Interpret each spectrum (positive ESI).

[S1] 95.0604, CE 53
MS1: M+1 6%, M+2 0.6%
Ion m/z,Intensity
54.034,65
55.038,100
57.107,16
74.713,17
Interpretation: Composition C5H7N2+; not identified further. Some main peaks are unassigned, so the spectrum may be mixed. It comes off at 19.1 min.

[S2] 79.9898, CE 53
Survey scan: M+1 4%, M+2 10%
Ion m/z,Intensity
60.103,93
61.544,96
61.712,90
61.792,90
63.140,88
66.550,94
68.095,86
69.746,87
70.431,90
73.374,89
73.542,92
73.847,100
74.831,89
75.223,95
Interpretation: Likely inorganic or metal-containing ion. It comes off at 19.2 min.

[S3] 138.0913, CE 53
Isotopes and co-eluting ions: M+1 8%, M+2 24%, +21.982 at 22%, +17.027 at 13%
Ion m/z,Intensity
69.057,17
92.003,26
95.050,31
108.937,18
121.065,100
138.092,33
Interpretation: Ion C8H12NO+, likely [M+H]+ of C8H11NO; structure open. It comes off at 19.4 min.
Peak formulas, by exact mass: 95.050: C6H7O+ | 121.065: C8H9O+ | 138.092: C8H12NO+ (precursor)
Possible structures for C8H11NO [M+H]+ (probability): 34% Tyramine, NCCc1ccc(O)cc1 | 7% m-Tyramine, NCCc1cccc(O)c1 | 5% 3-amino-3-methylcyclohepta-1,4,6-trien-1-ol, CC1(N)C=CC=CC(O)=C1 | 54% none of these

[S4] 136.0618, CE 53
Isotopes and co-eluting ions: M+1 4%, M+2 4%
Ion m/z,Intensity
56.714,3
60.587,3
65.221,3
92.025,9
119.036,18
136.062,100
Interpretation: Composition C5H6N5+; not identified further. It comes off at 19.5 min.
Peak formulas, by exact mass: 92.025: C4H2N3+ | 119.036: C5H3N4+ | 136.062: C5H6N5+ (precursor)

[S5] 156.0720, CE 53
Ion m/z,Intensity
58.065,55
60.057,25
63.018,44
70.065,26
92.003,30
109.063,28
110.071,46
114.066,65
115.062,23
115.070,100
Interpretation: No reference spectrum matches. Formula: undetermined. It comes off at 19.5 min.

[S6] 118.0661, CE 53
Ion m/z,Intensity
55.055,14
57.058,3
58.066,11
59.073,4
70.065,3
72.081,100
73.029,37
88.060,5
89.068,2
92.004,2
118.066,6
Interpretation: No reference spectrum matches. Formula: undetermined. The spectrum may be mixed. It comes off at 19.9 min.

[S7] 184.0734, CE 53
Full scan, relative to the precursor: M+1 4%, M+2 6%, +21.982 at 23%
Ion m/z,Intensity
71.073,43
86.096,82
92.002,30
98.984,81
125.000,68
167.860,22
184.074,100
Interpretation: Tentatively Phosphocholine, C[N+](C)(C)CCOP(=O)([O-])O or a related isomer (C5H15NO4P, [M]+). It comes off at 20.2 min.
Peak formulas, by exact mass: 86.096: C5H12N+ | 98.984: H4O4P+ | 125.000: C2H6O4P+ | 184.074: C5H15NO4P+ (precursor)
Possible structures for C5H14NO4P [M]+ (probability): 47% Phosphocholine, C[N+](C)(C)CCOP(=O)([O-])O | 53% none of these

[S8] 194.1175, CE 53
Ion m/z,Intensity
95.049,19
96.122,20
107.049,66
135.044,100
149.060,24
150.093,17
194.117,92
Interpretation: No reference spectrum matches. Formula: undetermined. Neutral losses: C3H9N to 135.044. Low-mass fragments fit 107.049 C7H7O+, 95.049 C6H7O+. The spectrum may be mixed. It comes off at 20.7 min.

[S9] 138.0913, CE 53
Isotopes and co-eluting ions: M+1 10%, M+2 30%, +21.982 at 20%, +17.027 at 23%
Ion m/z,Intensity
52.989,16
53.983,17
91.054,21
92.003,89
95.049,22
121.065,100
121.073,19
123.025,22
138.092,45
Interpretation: Composition C8H12NO+; not identified further. This scan alone may not settle the call. It comes off at 21.0 min.

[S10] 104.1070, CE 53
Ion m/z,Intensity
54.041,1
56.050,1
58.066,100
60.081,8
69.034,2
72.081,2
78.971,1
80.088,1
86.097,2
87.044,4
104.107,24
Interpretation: Tentatively Choline, C[N+](C)(C)CCO or a related isomer (C5H14NO, [M]+). Class: Organonitrogen compounds. The spectrum may be mixed. It comes off at 21.3 min.
Peak formulas, by exact mass: 58.066: C3H8N+ | 60.081: C3H10N+ | 104.107: C5H14NO+ (precursor)
Possible structures for C5H14NO [M]+ (probability): 45% Choline, C[N+](C)(C)CCO | 55% none of these

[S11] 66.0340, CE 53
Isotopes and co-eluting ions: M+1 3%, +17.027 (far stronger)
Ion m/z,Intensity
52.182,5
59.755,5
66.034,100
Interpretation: Best ion formula, uncertain: C4H4N+. Another ion of the same compound would help confirm this. It comes off at 21.4 min.

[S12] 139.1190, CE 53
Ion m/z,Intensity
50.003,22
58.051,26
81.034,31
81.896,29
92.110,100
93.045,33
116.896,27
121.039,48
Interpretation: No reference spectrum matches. Formula: undetermined. It comes off at 21.7 min.

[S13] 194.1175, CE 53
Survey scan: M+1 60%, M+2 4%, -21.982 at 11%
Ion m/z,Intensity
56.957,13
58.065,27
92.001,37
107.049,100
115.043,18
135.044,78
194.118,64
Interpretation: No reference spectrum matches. Formula: undetermined. Neutral losses: C3H9N to 135.044. Low-mass fragments fit 107.049 C7H7O+, 58.065 C3H8N+. It comes off at 22.1 min.

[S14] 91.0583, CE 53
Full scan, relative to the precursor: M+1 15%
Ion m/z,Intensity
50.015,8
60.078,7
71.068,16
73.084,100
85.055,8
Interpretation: Composition C3H8NO2+; not identified further. The selected precursor is its M+1 isotope peak. It comes off at 22.8 min.

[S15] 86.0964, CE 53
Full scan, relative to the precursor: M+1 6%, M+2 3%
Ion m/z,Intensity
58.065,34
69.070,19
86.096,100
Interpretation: Ion C5H12N+, likely [M+H]+ of C5H11N; structure open. It comes off at 22.8 min.
Peak formulas, by exact mass: 58.065: C3H8N+ | 69.070: C5H9+ | 86.096: C5H12N+ (precursor)

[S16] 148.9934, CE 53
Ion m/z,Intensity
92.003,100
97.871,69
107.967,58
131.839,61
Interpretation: Likely inorganic or metal-containing ion. It comes off at 23.1 min.

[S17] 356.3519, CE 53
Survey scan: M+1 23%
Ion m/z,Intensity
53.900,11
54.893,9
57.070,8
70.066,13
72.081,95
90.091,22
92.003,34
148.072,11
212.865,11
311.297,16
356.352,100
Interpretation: Ion C22H46NO2+, likely [M+H]+ of C22H45NO2; structure open. This scan alone may not settle the call. It comes off at 23.6 min.
Peak formulas, by exact mass: 57.070: C4H9+ | 70.066: C4H8N+ | 72.081: C4H10N+ | 90.091: C4H12NO+ | 356.352: C22H46NO2+ (precursor)
Possible structures for C22H45NO2 [M+H]+ (probability): 19% 2-(dimethylamino)ethyl octadecanoate, CCCCCCCCCCCCCCCCCC(=O)OCCN(C)C | 81% none of these

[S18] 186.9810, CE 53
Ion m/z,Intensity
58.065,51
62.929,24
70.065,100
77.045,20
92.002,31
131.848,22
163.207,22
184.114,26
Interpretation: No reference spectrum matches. Formula: undetermined. It comes off at 23.8 min.

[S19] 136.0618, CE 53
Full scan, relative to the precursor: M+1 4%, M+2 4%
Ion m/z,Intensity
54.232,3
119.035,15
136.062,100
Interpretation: Composition C5H6N5+; not identified further. This scan alone may not settle the call. It comes off at 24.4 min.
Peak formulas, by exact mass: 119.035: C5H3N4+ | 136.062: C5H6N5+ (precursor)

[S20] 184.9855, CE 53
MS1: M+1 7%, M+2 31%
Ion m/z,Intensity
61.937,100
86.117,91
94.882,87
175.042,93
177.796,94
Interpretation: Likely inorganic or metal-containing ion. It comes off at 25.1 min.

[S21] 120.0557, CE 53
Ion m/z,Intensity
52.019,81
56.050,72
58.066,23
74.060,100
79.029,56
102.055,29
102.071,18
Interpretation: Composition C6H6N3+; not identified further. The spectrum may be mixed. It comes off at 25.5 min.

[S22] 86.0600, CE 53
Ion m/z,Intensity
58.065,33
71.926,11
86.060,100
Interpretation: Composition C4H8NO+; not identified further. This scan alone may not settle the call. The spectrum may be mixed. It comes off at 25.5 min.
Peak formulas, by exact mass: 58.065: C3H8N+ | 86.060: C4H8NO+ (precursor)
Possible structures for C4H7NO [M+H]+ (probability): 20% 1,3-dimethylaziridin-2-one, CC1C(=O)N1C | 4% 3-ethylaziridin-2-one, CCC1NC1=O | 76% none of these

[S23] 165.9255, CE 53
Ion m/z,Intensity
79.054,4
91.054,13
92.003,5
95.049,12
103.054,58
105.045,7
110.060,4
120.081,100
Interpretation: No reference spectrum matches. Formula: undetermined. The spectrum may be mixed. It comes off at 26.2 min.

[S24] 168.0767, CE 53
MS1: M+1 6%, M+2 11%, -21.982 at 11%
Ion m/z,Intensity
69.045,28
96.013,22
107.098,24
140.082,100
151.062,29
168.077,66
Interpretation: Ion C7H10N3O2+, likely [M+H]+ of C7H9N3O2; structure open. It comes off at 26.3 min.
Peak formulas, by exact mass: 69.045: C3H5N2+ | 140.082: C6H10N3O+ | 168.077: C7H10N3O2+ (precursor)
Possible structures for C7H9N3O2 [M+H]+ (probability): 24% N-(5-formyl-1-methylimidazol-4-yl)-N-methylformamide, CN(C=O)c1ncn(C)c1C=O | 5% 6-amino-3-methyl-1,5-dihydropyrrolo[2,3-b][1,4]oxazin-2-one, CC1Oc2[nH]c(N)cc2NC1=O | 71% none of these

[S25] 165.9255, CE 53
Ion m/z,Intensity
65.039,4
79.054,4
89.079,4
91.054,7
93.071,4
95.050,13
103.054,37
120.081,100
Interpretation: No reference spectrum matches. Formula: undetermined. The spectrum may be mixed. It comes off at 26.6 min.

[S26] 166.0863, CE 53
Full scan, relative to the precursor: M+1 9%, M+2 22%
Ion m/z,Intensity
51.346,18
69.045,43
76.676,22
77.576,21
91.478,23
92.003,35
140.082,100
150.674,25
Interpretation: Best ion formula, uncertain: C9H12NO2+. Some main peaks are unassigned, so the spectrum may be mixed. It comes off at 27.0 min.

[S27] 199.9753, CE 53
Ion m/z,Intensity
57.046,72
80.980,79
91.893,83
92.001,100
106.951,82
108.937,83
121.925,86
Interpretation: Likely inorganic or metal-containing ion. It comes off at 27.8 min.

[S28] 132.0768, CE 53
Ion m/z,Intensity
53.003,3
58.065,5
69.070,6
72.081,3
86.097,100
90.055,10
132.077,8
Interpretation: Composition C4H10N3O2+; not identified further. Some main peaks are unassigned, so the spectrum may be mixed. The spectrum may be mixed. It comes off at 27.8 min.

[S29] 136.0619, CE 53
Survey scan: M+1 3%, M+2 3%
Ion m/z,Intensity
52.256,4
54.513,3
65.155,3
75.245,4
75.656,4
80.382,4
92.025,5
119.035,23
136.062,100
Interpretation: Composition C5H6N5+; not identified further. It comes off at 28.2 min.
Peak formulas, by exact mass: 92.025: C4H2N3+ | 119.035: C5H3N4+ | 136.062: C5H6N5+ (precursor)

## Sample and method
MS platform: Thermo Q Exactive Orbitrap
Run type: pooled QC
Run details: sample source: Quality Control; material: Duodenum; treatment group: Quality Control; chromatography: HILIC; Merck SeQuant ZIC-HILIC (150 x 2.1 mm, 5 µm)
Dataset: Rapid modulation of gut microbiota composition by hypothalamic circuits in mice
